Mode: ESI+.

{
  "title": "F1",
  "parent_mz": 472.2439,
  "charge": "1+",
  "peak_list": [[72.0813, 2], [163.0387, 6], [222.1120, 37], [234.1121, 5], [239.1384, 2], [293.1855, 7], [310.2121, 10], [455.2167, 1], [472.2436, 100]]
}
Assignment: Tentatively O=C(C=Cc1ccc(O)c(O)c1)NCCCCNCCCNC(=O)CCc1ccc(O)c(O)c1 (C25H33N3O6, [M+H]+). Retention time: 317 s.
Peak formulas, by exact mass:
  72.0813 C4H10N+
  163.0387 C9H7O3+
  222.1120 C12H16NO3+
  234.1121 C13H16NO3+
  239.1384 C12H19N2O3+
  293.1855 C16H25N2O3+
  310.2121 C16H28N3O3+
  472.2436 C25H34N3O6+ (precursor)
Candidates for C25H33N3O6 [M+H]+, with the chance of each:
  O=C(C=Cc1ccc(O)c(O)c1)NCCCCNCCCNC(=O)CCc1ccc(O)c(O)c1: 0.62
  NCCCCN(CCCNC(=O)CCc1ccc(O)c(O)c1)C(=O)C=Cc1ccc(O)c(O)c1 (in silico): 0.03
  other: 0.35

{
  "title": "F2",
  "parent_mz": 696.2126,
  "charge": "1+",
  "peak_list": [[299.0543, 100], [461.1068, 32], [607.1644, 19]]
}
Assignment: Ion formula probably C31H38NO17+. Retention time: 310 s.
Peak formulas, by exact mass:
  299.0543 C16H11O6+
  461.1068 C22H21O11+
  607.1644 C28H31O15+ (loss of C3H7NO2)

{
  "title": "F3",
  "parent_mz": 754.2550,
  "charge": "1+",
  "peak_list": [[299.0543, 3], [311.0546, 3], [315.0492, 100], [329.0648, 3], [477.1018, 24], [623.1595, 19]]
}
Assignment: Tentative formulas, best first: C34H44NO18+ (100% of fragment height). The first would be C34H40O18 as [M+NH4]+. Under C34H44NO18+: assigned ions: 623.1595 C28H31O16+, 477.1018 C22H21O12+, 315.0492 C16H11O7+. Retention time: 359 s.

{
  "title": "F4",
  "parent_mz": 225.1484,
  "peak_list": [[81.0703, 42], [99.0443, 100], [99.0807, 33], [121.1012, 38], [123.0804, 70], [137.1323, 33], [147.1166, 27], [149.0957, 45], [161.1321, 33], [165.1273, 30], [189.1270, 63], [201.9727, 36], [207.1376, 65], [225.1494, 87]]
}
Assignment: Ion formula probably C13H21O3+. The call may need more than this one scan. Retention time: 353 s.
Peak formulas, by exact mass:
  81.0703 C6H9+
  99.0443 C5H7O2+
  99.0807 C6H11O+
  121.1012 C9H13+
  123.0804 C8H11O+
  137.1323 C10H17+ (loss of C3H4O3)
  147.1166 C11H15+ (loss of C2H6O3)
  149.0957 C10H13O+ (loss of C3H8O2)
  161.1321 C12H17+ (loss of CH2O2 + H2O)
  165.1273 C11H17O+ (loss of C2H4O2)
  189.1270 C13H17O+ (loss of 2 H2O)
  207.1376 C13H19O2+ (loss of H2O)
  225.1494 C13H21O3+ (precursor)

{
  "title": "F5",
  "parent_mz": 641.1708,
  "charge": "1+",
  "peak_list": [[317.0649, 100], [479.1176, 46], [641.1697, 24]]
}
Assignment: [M+H]+ of C28H32O17; a weak lead is Isorhamnetin-3,7-di-O-glucoside, COc1cc(-c2oc3cc(OC4OC(CO)C(O)C(O)C4O)cc(O)c3c(=O)c2OC2OC(CO)C(O)C(O)C2O)ccc1O or something close to it. Retention time: 369 s.
Peak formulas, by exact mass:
  317.0649 C16H13O7+
  479.1176 C22H23O12+
  641.1697 C28H33O17+ (precursor)

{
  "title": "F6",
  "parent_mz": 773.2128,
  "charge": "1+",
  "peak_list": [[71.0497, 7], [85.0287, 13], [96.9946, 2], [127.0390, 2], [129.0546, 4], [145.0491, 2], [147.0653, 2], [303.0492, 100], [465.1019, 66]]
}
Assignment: C33H41O21+; most likely C33H40O21 as [M+H]+. No structure assigned. Likely class: Flavonoids. Retention time: 338 s.
Peak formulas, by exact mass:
  71.0497 C4H7O+
  85.0287 C4H5O2+
  129.0546 C6H9O3+
  303.0492 C15H11O7+
  465.1019 C21H21O12+
Candidates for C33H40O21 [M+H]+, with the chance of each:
  CC1OC(OC2C(Oc3c(-c4ccc(O)c(O)c4)oc4cc(OC5OC(CO)C(O)C(O)C5O)cc(O)c4c3=O)OC(CO)C(O)C2O)C(O)C(O)C1O: 0.08
  CC1OC(OCC2OC(Oc3c(-c4ccc(O)cc4)oc4cc(O)c(OC5OC(CO)C(O)C(O)C5O)c(O)c4c3=O)C(O)C(O)C2O)C(O)C(O)C1O: 0.04
  CC1OC(OCC2OC(Oc3cc(O)c4c(=O)c(OC5OC(CO)C(O)C(O)C5O)c(-c5ccc(O)c(O)c5)oc4c3)C(O)C(O)C2O)C(O)C(O)C1O: 0.03
  other: 0.85

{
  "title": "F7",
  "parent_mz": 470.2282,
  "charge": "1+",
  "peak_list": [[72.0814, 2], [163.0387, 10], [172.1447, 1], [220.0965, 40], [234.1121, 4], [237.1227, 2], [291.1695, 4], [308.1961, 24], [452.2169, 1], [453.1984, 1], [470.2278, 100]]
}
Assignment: [M+H]+ of C25H31N3O6; a weak lead is NCCCN(CCCCNC(=O)C=Cc1ccc(O)c(O)c1)C(=O)C=Cc1ccc(O)c(O)c1 or something close to it. Retention time: 338 s.
Peak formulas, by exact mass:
  72.0814 C4H10N+
  163.0387 C9H7O3+
  220.0965 C12H14NO3+
  234.1121 C13H16NO3+
  291.1695 C16H23N2O3+
  308.1961 C16H26N3O3+
  470.2278 C25H32N3O6+ (precursor)
Candidates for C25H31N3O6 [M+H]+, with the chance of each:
  Di-caffeoyl-spermidine, O=C(C=Cc1ccc(O)c(O)c1)NCCCCNCCCNC(=O)C=Cc1ccc(O)c(O)c1: 0.30
  NCCCCN(CCCNC(=O)C=Cc1ccc(O)c(O)c1)C(=O)C=Cc1ccc(O)c(O)c1: 0.11
  NCCCN(CCCCNC(=O)C=Cc1ccc(O)c(O)c1)C(=O)C=Cc1ccc(O)c(O)c1: 0.06
  other: 0.53

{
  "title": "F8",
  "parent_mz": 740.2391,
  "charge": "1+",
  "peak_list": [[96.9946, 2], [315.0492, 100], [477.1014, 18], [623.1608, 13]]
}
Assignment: Tentative formulas, best first: C33H42NO18+ (71% of fragment height). Under C33H42NO18+: assigned ions: 623.1608 C28H31O16+, 477.1014 C22H21O12+, 315.0492 C16H11O7+. Retention time: 312 s.

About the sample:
Organism or sample type: Solanum
Acquired on: Q Exactive Plus
Study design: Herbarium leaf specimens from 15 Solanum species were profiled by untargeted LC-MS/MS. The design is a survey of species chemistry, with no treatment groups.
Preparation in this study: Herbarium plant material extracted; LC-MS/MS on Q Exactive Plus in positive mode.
Method: positive mode, Q Exactive Plus
Material: herbarium plant specimen
Data set: RFA Herbarium Solanum samples 2018
